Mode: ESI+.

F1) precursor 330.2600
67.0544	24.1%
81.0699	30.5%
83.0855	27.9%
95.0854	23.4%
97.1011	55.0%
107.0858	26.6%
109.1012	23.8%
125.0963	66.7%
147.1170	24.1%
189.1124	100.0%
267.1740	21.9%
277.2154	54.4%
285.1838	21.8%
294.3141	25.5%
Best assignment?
Low-mass fragments fit 109.1012 C8H13+, 107.0858 C8H11+, 97.1011 C7H13+, 95.0854 C7H11+, 83.0855 C6H11+, 81.0699 C6H9+, 67.0544 C5H7+. Retention time: 287 s.

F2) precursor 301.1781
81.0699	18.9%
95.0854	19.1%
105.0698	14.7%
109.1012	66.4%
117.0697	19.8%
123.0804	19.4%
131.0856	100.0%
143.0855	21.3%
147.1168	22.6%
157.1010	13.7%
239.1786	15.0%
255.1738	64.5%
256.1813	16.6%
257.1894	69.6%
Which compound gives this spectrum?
Losses from the precursor: CO2 to 257.1894, CH2O2 to 255.1738. Candidate ion formulas, none certain: C19H25O3+ (score 0.67, explains 96%). If C19H25O3+: fragment formulas: 257.1894 C18H25O+, 255.1738 C18H23O+, 239.1786 C18H23+, 157.1010 C12H13+, 147.1168 C11H15+, 143.0855 C11H11+, 131.0856 C10H11+, 123.0804 C8H11O+, 117.0697 C9H9+, 109.1012 C8H13+, 105.0698 C8H9+, 95.0854 C7H11+, 81.0699 C6H9+. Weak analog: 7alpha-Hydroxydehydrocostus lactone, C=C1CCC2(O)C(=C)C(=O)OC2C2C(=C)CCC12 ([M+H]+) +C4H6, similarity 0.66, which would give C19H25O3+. Retention time: 290 s.

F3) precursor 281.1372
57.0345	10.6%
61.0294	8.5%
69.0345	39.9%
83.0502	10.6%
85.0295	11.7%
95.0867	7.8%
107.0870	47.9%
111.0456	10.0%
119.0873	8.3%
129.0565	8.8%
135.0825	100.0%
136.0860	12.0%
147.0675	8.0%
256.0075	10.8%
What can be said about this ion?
The ion is C15H21O5+. This scan alone may not settle the call. Some main peaks are unassigned, so the spectrum may be mixed. Retention time: 294 s.

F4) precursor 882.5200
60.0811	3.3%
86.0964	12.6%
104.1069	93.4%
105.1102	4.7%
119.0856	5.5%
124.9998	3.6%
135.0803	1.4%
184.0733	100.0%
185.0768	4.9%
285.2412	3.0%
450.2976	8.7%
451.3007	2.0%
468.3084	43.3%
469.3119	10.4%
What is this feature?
Low-mass fragments fit 119.0856 C9H11+, 104.1069 C5H14NO+, 86.0964 C5H12N+. Possible markers: 104.1069 (choline). Retention time: 295 s.

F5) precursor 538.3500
60.0811	6.3% (C3H10N+)
81.0698	6.1% (C6H9+)
86.0964	23.9% (C5H12N+)
95.0857	7.0% (C7H11+)
104.1069	94.8% (C5H14NO+)
121.1012	5.5% (C9H13+)
125.0001	8.5% (C2H6O4P+)
126.0219	33.4%
146.9816	7.8%
166.0861	6.1% (C9H12NO2+)
184.0734	100.0% (C5H15NO4P+)
481.2327	8.2%
520.3405	6.0% (C26H51NO7P+ (loss of H2O))
538.3556	10.7% (precursor)
Identity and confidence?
Probably LPC 18:1;O, C26H52NO8P, as [M+H]+. Retention time: 297 s.

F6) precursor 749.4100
81.0700	13.8% (C6H9+)
95.0854	10.6% (C7H11+)
107.0854	9.3% (C8H11+)
135.1171	15.9% (C10H15+)
147.1168	10.4% (C11H15+)
161.1322	17.9% (C12H17+)
175.1482	14.5% (C13H19+)
215.1796	10.4% (C16H23+)
275.1996	10.3% (C18H27O2+)
357.2126	9.8% (C15H33O9+)
357.2783	100.0% (C24H37O2+)
358.2819	27.1%
437.1933	52.5%
438.1960	14.9%
Identity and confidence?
Ion formula probably C40H61O13+. Retention time: 297 s.

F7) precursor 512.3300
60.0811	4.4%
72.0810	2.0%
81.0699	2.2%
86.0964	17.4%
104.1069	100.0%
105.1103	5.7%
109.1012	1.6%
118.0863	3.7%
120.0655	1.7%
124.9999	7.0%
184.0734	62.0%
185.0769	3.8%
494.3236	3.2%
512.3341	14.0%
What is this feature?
Low-mass fragments fit 104.1069 C5H14NO+, 86.0964 C5H12N+. Possible markers: 104.1069 (choline). Retention time: 299 s.

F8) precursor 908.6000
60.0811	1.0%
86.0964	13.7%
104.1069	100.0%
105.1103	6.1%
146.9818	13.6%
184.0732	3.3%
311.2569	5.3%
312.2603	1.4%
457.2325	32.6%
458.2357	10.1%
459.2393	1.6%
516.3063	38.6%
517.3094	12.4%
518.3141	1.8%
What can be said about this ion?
Low-mass fragments fit 104.1069 C5H14NO+, 86.0964 C5H12N+. Possible markers: 104.1069 (choline). Retention time: 302 s.

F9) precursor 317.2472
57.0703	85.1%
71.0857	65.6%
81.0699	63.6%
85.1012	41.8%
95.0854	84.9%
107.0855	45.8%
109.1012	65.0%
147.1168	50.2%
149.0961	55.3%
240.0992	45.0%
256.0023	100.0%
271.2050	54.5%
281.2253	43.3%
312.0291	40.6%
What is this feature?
Losses from the precursor: 2 H2O to 281.2253, C2H6O to 271.2050. Low-mass fragments fit 147.1168 C11H15+, 109.1012 C8H13+, 107.0855 C8H11+, 95.0854 C7H11+, 85.1012 C6H13+, 81.0699 C6H9+, 71.0857 C5H11+, 57.0703 C4H9+. Retention time: 314 s.

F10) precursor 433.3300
81.0699	26.5% (C6H9+)
95.0854	34.7% (C7H11+)
107.0855	21.3% (C8H11+)
109.1011	31.2% (C8H13+)
119.0856	18.7% (C9H11+)
133.1015	16.5% (C10H13+)
145.1013	19.5% (C11H13+)
147.1169	20.8% (C11H15+)
159.1167	23.8% (C12H15+)
161.1324	16.6% (C12H17+)
379.2998	28.7% (C27H39O+ (loss of 3 H2O))
397.3103	100.0% (C27H41O2+ (loss of 2 H2O))
398.3138	32.7%
415.3199	18.9% (C27H43O3+ (loss of H2O))
What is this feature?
[M+H-H2O]+ of C27H46O5; a weak lead is trihydroxycholestanoic acid, CC(CCCC(C)C1CCC2C3C(O)CC4CC(O)CCC4(C)C3CC(O)C12C)C(=O)O or something close to it. Retention time: 316 s.
Structure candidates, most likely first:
- 3beta,4beta-dihydroxycholest-5-en-26-oate, CC(CCCC(C)C1CCC2C3CC=C4C(O)C(O)CCC4(C)C3CCC12C)C(=O)O as [M+H]+ (0.05)
- trihydroxycholestanoic acid, CC(CCCC(C)C1CCC2C3C(O)CC4CC(O)CCC4(C)C3CC(O)C12C)C(=O)O as [M+H-H2O]+ (0.04)
- CC(CCCC(C)C1CC(O)C2C3C(O)CC4CC(O)CCC4(C)C3CCC12C)C(=O)O as [M+H-H2O]+ (0.03)
- CC(CCCC(C)C1C(O)CC2C3C(O)CC4CC(O)CCC4(C)C3CCC21C)C(=O)O as [M+H-H2O]+ (0.03)
- none of these (0.85)

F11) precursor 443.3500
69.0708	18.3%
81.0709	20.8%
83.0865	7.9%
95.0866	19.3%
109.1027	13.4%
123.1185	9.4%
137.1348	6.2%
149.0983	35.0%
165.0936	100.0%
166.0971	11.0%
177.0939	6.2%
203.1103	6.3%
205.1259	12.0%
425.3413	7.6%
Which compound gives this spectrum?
The ion is C29H47O3+. This scan alone may not settle the call. Some main peaks are unassigned, so the spectrum may be mixed. Retention time: 318 s.

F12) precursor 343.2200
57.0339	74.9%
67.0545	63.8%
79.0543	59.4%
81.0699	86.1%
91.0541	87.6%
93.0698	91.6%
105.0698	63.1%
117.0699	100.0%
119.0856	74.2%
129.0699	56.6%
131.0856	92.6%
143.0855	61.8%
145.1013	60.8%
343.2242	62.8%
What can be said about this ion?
Low-mass fragments fit 145.1013 C11H13+, 143.0855 C11H11+, 131.0856 C10H11+, 129.0699 C10H9+, 119.0856 C9H11+, 117.0699 C9H9+, 105.0698 C8H9+, 93.0698 C7H9+, 91.0541 C7H7+, 81.0699 C6H9+, 79.0543 C6H7+, 67.0545 C5H7+, 57.0339 C3H5O+. Possible markers: 91.0541 (benzyl or tropylium). Retention time: 319 s.

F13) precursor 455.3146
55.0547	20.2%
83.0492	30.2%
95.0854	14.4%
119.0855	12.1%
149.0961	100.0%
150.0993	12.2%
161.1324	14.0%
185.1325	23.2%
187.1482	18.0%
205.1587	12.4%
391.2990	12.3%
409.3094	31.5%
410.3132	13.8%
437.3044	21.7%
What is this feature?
Losses from the precursor: H2O to 437.3044, CH2O2 to 409.3094, CH2O2 + H2O to 391.2990. Low-mass fragments fit 161.1324 C12H17+, 119.0855 C9H11+, 95.0854 C7H11+, 55.0547 C4H7+. Retention time: 319 s.

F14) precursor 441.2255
69.0701	5.9% (C5H9+)
81.0699	8.5% (C6H9+)
85.0285	4.8% (C4H5O2+)
93.0698	4.1% (C7H9+)
95.0854	8.9% (C7H11+)
107.0855	4.3% (C8H11+)
109.1012	9.1% (C8H13+)
123.1168	5.9% (C9H15+)
149.0961	18.0% (C10H13O+)
165.0909	54.7% (C10H13O2+)
205.1219	6.1% (C13H17O2+)
283.2630	6.3%
340.3207	9.9%
441.2244	100.0% (precursor)
What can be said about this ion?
Ion C24H34NaO6+, likely [M+Na]+ of C24H34O6; structure open. Another ion of the same compound would help confirm this. Retention time: 322 s.

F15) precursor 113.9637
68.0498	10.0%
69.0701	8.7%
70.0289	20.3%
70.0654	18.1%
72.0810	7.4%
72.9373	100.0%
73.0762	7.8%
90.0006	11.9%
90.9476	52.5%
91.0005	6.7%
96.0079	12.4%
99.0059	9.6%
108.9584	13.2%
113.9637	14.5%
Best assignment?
Probably not a sample metabolite as such: iron adduct ion, FeC2H4NO+. Retention time: 322 s.

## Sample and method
Organism or sample type: Mus musculus
Instrument: Q Exactive
Study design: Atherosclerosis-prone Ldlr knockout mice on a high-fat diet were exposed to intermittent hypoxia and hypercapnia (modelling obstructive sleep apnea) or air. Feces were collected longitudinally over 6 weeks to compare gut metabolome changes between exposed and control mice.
Genotype: Ldlr knockout
Time: age 15.5 weeks
Material: feces
Medium: high-fat diet
Method: RPLC positive mode Q Exactive
Health: healthy
Treatment: air (control)
Study: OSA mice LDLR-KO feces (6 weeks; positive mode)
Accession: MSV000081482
